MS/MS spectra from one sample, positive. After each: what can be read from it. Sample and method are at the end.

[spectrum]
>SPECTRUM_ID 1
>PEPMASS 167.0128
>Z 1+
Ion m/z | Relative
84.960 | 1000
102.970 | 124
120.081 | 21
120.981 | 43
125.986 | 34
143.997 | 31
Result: Reads as inorganic or metal-containing ion. tR 0.1 min.

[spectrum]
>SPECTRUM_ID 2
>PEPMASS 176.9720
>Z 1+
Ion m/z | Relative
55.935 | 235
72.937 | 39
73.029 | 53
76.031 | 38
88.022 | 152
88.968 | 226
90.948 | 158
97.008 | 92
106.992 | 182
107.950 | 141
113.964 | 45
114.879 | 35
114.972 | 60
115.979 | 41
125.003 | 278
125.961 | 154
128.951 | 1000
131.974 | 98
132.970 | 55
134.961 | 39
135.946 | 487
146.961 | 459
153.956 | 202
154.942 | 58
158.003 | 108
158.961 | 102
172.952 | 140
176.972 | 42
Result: Reads as inorganic or metal-containing ion. tR 0.1 min.

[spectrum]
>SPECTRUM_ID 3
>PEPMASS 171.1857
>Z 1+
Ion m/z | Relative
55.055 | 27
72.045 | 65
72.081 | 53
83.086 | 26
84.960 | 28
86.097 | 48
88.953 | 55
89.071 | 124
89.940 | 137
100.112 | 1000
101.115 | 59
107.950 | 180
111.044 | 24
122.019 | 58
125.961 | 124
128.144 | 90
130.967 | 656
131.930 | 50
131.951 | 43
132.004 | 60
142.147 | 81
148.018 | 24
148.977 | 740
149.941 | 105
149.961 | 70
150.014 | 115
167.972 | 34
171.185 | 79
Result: Ion formula C10H23N2+; adduct and structure open. A better scan would help confirm this. Some main peaks are unassigned, so the spectrum may be mixed. tR 0.1 min.

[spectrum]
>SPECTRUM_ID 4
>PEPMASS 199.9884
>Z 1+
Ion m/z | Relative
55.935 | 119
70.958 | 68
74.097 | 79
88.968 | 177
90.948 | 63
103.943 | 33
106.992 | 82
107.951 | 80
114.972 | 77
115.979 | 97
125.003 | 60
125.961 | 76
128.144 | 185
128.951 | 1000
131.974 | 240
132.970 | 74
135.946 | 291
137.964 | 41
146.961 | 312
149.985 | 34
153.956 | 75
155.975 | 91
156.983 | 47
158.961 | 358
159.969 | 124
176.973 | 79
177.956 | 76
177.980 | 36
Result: Reads as inorganic or metal-containing ion. tR 0.1 min.

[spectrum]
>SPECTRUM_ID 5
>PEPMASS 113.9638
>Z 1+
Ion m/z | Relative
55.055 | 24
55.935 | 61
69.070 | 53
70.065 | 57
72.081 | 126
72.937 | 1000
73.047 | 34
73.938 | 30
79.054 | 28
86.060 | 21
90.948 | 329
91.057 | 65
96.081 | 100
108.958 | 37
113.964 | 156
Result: Probably not a sample metabolite as such: iron adduct ion, FeC2H4NO+. tR 0.1 min.

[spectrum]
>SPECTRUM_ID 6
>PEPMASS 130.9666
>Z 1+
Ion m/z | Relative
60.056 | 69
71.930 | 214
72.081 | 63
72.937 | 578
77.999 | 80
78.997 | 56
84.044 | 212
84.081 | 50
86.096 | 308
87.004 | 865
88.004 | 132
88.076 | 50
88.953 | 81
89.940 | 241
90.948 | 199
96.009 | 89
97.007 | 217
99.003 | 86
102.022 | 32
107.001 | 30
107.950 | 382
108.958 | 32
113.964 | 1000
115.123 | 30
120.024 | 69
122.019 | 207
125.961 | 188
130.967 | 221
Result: Probably not a sample metabolite as such: iron adduct ion, FeC2H5NO2+. tR 0.1 min.

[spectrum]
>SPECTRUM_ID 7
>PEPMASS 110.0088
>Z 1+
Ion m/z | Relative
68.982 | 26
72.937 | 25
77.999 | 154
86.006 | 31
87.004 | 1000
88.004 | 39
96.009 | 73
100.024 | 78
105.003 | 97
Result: Probably not a sample metabolite as such: magnesium adduct ion, MgC3H4NO2+. tR 0.1 min.

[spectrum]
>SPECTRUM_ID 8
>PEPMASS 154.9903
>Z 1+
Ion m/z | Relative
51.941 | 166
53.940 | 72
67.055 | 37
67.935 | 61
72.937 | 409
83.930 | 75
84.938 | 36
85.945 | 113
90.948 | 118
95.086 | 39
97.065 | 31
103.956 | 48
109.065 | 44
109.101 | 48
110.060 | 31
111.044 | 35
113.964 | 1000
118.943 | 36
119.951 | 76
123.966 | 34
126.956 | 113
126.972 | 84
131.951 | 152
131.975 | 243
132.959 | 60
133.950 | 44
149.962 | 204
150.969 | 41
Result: Reads as inorganic or metal-containing ion. tR 0.1 min.

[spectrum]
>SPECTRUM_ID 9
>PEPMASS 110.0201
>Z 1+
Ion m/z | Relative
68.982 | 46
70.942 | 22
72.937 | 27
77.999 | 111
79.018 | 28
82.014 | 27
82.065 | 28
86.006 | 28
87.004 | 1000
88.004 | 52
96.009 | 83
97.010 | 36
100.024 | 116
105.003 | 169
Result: Probably not a sample metabolite as such: magnesium adduct ion, MgC2H4N3O+. tR 0.1 min.

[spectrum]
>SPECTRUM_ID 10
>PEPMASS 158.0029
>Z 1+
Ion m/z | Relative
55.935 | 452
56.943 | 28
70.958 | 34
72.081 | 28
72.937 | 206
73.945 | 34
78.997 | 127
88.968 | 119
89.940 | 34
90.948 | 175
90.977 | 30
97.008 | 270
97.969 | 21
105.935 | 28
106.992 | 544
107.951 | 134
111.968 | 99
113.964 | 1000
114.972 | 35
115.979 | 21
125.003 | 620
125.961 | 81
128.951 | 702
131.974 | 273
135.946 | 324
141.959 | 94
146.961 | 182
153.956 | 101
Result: Reads as inorganic or metal-containing ion. A better scan would help confirm this. tR 0.1 min.

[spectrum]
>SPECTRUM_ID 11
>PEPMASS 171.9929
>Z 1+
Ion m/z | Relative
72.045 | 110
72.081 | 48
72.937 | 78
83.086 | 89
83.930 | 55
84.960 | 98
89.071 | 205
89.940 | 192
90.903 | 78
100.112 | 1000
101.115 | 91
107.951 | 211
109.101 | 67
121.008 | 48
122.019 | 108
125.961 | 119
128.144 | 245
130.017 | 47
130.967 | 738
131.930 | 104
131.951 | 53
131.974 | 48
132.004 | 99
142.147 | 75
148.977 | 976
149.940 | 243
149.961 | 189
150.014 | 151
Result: Reads as inorganic or metal-containing ion. tR 0.2 min.

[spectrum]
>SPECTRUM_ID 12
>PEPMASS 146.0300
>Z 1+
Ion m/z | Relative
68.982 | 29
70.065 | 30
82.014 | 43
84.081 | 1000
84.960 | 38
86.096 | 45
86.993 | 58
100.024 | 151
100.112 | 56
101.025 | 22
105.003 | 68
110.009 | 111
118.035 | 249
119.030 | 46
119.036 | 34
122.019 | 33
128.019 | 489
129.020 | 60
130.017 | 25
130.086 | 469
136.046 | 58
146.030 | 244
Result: Probably not a sample metabolite as such: magnesium adduct ion, MgC3H8NO4+. tR 0.2 min.

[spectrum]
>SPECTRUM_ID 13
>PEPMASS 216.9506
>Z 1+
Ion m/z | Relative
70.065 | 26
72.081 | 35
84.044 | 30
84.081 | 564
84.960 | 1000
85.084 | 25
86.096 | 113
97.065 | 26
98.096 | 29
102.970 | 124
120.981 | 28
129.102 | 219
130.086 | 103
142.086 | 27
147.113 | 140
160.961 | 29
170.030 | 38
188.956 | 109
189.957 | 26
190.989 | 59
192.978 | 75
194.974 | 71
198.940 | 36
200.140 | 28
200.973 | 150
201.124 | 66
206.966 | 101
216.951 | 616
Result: Reads as inorganic or metal-containing ion. A better scan would help confirm this. tR 0.2 min.

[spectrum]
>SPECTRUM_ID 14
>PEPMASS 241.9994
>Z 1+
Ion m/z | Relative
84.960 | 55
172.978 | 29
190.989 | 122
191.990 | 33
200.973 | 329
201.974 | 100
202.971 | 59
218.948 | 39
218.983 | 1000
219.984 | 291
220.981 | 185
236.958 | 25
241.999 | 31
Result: Reads as inorganic or metal-containing ion. tR 0.2 min.

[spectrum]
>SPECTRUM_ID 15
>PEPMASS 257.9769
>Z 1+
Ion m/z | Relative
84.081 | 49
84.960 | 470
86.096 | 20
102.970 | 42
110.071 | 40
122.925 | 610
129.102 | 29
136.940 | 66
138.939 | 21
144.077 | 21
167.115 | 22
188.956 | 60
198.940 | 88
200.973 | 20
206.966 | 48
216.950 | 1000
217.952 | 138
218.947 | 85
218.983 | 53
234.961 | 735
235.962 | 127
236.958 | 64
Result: Reads as inorganic or metal-containing ion. tR 0.2 min.

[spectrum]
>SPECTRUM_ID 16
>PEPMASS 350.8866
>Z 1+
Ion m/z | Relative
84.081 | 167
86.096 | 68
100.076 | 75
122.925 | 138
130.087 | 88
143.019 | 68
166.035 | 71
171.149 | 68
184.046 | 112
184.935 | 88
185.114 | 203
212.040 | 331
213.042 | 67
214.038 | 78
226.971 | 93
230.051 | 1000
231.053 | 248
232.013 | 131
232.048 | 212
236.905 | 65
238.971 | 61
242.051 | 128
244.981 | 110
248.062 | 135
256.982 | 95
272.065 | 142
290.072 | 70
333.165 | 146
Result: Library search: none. Formula: undetermined. Small ions: 130.087 C6H12NO2+, 100.076 C5H10NO+, 86.096 C5H12N+, 84.081 C5H10N+. Possible markers: 84.081 (lysine or pipecolate immonium). tR 0.2 min.

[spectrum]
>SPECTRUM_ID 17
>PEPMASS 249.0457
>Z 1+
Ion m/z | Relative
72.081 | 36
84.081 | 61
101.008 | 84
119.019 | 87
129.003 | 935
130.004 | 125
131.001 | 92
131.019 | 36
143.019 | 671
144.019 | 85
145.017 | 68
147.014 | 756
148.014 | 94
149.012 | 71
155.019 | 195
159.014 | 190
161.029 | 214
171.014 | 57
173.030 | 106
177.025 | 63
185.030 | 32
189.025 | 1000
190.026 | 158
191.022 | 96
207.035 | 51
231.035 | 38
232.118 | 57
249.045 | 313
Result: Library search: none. Formula: undetermined. Neutral losses: C2H4O2 to 189.025. tR 0.2 min.

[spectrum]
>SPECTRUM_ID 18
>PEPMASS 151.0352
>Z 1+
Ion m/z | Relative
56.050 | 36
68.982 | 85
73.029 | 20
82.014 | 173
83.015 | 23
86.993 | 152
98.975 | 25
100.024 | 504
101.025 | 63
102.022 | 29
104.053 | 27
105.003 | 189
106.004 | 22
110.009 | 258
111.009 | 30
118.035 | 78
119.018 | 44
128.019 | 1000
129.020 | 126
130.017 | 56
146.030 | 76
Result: Probably not a sample metabolite as such: magnesium adduct ion, MgC5H7N2O2+. tR 0.3 min.

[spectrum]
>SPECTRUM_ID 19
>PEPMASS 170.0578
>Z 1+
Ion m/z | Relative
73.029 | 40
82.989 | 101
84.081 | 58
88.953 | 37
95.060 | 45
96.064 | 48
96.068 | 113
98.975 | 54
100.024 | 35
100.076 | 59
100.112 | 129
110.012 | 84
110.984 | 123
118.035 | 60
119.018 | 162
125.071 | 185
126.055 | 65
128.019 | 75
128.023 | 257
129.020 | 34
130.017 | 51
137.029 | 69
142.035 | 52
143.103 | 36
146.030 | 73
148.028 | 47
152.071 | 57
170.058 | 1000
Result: Best ion formula, uncertain: C6H13KNO2+. Another ion of the same compound would help confirm this. tR 0.3 min.

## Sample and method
Species: Homo sapiens
Instrument: Q Exactive
Study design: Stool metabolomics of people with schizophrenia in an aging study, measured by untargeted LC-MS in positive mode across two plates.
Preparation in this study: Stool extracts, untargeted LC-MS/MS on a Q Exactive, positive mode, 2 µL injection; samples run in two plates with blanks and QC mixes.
Clinical group: schizophrenia
Material: stool
Method: positive mode, Q Exactive
Study: Schizophrenia and aging study
Tags: Metabolomics, Stool, LC/MS
